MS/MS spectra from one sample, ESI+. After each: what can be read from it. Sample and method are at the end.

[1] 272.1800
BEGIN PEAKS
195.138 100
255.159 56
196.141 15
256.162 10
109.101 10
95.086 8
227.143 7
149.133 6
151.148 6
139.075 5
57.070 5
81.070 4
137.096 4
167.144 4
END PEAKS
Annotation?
Low-mass fragments fit 151.148 C11H19+, 149.133 C11H17+, 109.101 C8H13+, 95.086 C7H11+. No confident formula. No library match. Retention time: 251 s.

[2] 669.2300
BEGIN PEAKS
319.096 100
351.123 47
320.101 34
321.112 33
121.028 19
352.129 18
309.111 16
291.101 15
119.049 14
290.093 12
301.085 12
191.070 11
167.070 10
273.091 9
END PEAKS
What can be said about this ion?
Fragments: 351.123 C21H19O5+, 321.112 C20H17O4+, 319.096 C20H15O4+, 121.028 C7H5O2+. Best ion formula, uncertain: C38H37O11+. Retention time: 241 s.

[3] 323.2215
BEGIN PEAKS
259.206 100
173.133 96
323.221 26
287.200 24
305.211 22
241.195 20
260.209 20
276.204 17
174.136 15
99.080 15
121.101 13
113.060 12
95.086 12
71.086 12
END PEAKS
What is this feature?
Precursor loses H2O to 305.211, 2 H2O to 287.200, CH2O2 + H2O to 259.206. C19H31O4+; most likely C19H30O4 as [M+H]+. No structure assigned. Retention time: 267 s.

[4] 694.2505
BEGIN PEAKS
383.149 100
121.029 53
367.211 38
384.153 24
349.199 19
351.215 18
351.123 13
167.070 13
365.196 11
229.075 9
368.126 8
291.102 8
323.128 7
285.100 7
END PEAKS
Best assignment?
C36H40NO13+; most likely C36H36O13 as [M+NH4]+. No structure assigned. Retention time: 244 s.

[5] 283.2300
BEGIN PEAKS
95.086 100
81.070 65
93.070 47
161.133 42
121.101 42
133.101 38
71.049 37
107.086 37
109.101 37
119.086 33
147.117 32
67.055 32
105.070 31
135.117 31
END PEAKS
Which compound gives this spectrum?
Low-mass fragments fit 81.070 C6H9+, 71.049 C4H7O+, 67.055 C5H7+. No confident formula. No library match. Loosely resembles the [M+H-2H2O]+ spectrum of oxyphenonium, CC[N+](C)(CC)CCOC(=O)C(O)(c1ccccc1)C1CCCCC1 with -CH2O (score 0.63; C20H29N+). Retention time: 267 s.

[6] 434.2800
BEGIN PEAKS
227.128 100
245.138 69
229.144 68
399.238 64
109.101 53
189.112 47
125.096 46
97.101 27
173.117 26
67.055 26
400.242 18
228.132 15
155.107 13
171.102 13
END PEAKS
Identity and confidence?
Low-mass fragments fit 109.101 C8H13+, 97.101 C7H13+, 67.055 C5H7+. No confident formula. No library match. Retention time: 256 s.

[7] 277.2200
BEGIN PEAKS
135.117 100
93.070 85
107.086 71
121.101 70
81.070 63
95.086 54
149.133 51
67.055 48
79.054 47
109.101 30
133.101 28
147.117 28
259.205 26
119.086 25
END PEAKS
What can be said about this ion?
Low-mass fragments fit 67.055 C5H7+. Tentative formulas, best first: C15H33O2S+ 0.09. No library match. Retention time: 257 s.

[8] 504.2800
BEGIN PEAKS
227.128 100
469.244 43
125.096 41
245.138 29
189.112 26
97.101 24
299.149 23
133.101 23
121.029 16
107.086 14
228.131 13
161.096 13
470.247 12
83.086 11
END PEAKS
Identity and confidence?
Precursor loses H2O + NH3 to 469.244. Low-mass fragments fit 133.101 C10H13+, 107.086 C8H11+, 97.101 C7H13+, 83.086 C6H11+. Tentative formulas, best first: C24H42NO10+ 0.48. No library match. Retention time: 254 s.

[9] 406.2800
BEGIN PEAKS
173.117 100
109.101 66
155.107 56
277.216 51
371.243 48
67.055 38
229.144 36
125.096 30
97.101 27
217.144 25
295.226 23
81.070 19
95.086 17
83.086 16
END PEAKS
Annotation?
Precursor loses H2O + NH3 to 371.243. Best ion formula, uncertain: C20H40NO7+. The call may need more than this one scan. Retention time: 247 s.

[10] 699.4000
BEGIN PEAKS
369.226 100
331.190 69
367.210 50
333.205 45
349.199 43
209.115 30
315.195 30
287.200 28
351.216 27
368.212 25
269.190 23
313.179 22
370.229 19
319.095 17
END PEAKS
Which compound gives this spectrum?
No confident formula. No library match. Retention time: 239 s.

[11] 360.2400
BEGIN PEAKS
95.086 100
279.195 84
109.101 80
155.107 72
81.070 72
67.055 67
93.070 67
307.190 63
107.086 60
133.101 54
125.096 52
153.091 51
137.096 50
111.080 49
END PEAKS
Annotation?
Best ion formula, uncertain: C18H34NO6+. Retention time: 259 s.

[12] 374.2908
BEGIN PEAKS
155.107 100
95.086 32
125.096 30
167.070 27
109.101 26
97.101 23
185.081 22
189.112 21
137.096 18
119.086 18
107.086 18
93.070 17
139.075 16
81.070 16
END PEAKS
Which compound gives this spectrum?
C20H40NO5+; most likely C20H36O5 as [M+NH4]+. No structure assigned. Retention time: 244 s.

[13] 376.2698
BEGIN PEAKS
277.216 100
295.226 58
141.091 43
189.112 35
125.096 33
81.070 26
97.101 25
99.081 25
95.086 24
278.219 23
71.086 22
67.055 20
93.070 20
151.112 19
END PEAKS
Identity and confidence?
Main product ions: 295.226 C18H31O3+, 277.216 C18H29O2+, 141.091 C8H13O2+. C19H38NO6+; most likely C19H34O6 as [M+NH4]+. No structure assigned. Retention time: 254 s.

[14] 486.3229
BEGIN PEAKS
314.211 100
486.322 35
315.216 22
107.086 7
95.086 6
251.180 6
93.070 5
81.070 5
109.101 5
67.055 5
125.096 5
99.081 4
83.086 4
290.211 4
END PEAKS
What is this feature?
Low-mass fragments fit 109.101 C8H13+, 107.086 C8H11+, 95.086 C7H11+, 93.070 C7H9+, 81.070 C6H9+. Tentative formulas, best first: C29H44NO5+ 0.39. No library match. Retention time: 264 s.

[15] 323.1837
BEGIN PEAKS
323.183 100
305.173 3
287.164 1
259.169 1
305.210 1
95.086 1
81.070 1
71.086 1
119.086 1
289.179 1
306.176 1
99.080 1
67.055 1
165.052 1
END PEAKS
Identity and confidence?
Precursor loses H2O to 305.173, 2 H2O to 287.164, CH2O2 + H2O to 259.169. Best ion formula, uncertain: C18H27O5+. Retention time: 239 s.

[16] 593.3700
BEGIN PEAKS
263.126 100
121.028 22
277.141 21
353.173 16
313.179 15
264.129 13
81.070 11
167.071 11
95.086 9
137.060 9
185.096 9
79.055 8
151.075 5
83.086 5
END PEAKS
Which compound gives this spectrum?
Low-mass fragments fit 95.086 C7H11+, 83.086 C6H11+, 81.070 C6H9+, 79.055 C6H7+. No confident formula. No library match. Retention time: 239 s.

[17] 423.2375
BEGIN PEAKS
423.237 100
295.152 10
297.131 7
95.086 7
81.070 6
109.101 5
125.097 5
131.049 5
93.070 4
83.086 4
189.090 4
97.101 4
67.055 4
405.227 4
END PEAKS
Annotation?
Precursor loses H2O to 405.227. Assigned ions: 95.086 C7H11+, 81.070 C6H9+. Best ion formula, uncertain: C23H35O7+. Retention time: 251 s.

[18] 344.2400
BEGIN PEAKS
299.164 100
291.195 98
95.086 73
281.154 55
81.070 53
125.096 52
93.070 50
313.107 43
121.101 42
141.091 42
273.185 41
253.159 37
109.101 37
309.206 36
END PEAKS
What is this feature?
Low-mass fragments fit 121.101 C9H13+, 109.101 C8H13+, 95.086 C7H11+, 93.070 C7H9+, 81.070 C6H9+. No confident formula. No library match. Retention time: 262 s.

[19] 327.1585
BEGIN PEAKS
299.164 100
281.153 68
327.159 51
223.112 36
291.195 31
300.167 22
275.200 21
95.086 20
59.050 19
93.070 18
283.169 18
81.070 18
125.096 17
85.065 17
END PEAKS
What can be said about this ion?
Precursor loses CO to 299.164, CO2 to 283.169, CH2O2 to 281.153. Tentative formulas, best first: C20H23O4+ 0.86. If C20H23O4+: main product ions: 299.164 C19H23O3+, 281.153 C19H21O2+, 223.112 C16H15O+. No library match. Retention time: 251 s.

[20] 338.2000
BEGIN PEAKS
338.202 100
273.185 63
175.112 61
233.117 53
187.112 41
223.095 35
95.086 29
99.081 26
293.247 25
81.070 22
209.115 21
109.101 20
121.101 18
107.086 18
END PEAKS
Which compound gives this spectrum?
Low-mass fragments fit 121.101 C9H13+, 109.101 C8H13+, 107.086 C8H11+, 95.086 C7H11+, 81.070 C6H9+. No confident formula. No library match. Retention time: 263 s.

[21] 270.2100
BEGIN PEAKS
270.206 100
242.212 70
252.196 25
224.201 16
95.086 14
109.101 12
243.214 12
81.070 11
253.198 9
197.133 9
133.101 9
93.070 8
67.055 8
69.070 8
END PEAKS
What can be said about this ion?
Low-mass fragments fit 69.070 C5H9+, 67.055 C5H7+. No confident formula. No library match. Retention time: 261 s.

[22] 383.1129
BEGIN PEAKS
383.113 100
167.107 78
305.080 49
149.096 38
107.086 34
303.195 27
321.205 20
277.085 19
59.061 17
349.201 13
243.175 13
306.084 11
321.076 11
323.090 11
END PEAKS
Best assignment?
Fragments: 305.080 C19H13O4+, 149.096 C10H13O+. C21H19O7+; most likely C21H18O7 as [M+H]+. No structure assigned. Retention time: 235 s.

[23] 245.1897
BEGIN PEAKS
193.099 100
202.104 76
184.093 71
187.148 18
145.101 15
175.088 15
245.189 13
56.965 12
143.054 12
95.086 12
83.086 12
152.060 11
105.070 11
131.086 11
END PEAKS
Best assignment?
C17H25O+; most likely C17H24O as [M+H]+. No structure assigned. Much of the strong signal is not assigned to this ion. Retention time: 246 s.

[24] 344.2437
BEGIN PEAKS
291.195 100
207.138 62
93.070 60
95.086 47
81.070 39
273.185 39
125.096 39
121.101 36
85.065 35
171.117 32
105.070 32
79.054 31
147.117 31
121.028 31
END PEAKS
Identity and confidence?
C18H34NO5+; most likely C18H30O5 as [M+NH4]+. No structure assigned. This scan alone may not settle the call. Retention time: 251 s.

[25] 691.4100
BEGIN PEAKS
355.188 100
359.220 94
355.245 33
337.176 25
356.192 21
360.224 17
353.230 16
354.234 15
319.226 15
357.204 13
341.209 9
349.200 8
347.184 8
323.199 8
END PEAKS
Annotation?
No confident formula. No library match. Retention time: 265 s.

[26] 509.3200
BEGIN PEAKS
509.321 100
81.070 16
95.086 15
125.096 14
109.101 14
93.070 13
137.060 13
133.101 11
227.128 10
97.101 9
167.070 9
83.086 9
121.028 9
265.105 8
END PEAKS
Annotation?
Best ion formula, uncertain: C30H46NaO5+. Another ion of the same compound would help confirm this. Retention time: 249 s.

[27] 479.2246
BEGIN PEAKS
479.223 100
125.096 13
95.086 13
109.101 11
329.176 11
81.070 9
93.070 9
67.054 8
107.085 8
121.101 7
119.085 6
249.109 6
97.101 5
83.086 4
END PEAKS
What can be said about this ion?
Low-mass fragments fit 121.101 C9H13+, 119.085 C9H11+, 109.101 C8H13+, 107.085 C8H11+, 95.086 C7H11+, 93.070 C7H9+, 81.070 C6H9+, 67.054 C5H7+. Tentative formulas, best first: C23H36NaO9+ 0.15; C25H35O9+ 0.09. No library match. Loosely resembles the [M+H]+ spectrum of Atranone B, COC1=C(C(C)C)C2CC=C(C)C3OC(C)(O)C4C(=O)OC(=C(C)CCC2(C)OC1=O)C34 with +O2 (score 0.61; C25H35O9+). Retention time: 252 s.

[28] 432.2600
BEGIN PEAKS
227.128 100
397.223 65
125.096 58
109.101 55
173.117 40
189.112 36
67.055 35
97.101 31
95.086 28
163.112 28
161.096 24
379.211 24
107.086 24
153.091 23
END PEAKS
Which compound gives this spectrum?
Precursor loses H2O + NH3 to 397.223. Low-mass fragments fit 109.101 C8H13+, 107.086 C8H11+, 97.101 C7H13+, 95.086 C7H11+, 67.055 C5H7+. Tentative formulas, best first: C21H38NO8+ 0.36. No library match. Retention time: 264 s.

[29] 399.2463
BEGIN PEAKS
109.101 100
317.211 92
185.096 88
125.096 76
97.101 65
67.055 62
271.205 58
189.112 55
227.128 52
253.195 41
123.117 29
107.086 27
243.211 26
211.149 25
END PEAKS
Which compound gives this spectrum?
Low-mass fragments fit 123.117 C9H15+, 109.101 C8H13+, 107.086 C8H11+, 97.101 C7H13+, 67.055 C5H7+. No confident formula. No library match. Retention time: 257 s.

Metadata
Acquired on: Q Exactive
Study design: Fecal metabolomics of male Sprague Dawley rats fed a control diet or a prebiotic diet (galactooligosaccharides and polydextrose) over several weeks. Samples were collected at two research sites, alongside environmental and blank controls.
This injection: run type: medium control; material: bedding
Data set: ONR RatStudy
Keywords: Sleep Deprivation
Repository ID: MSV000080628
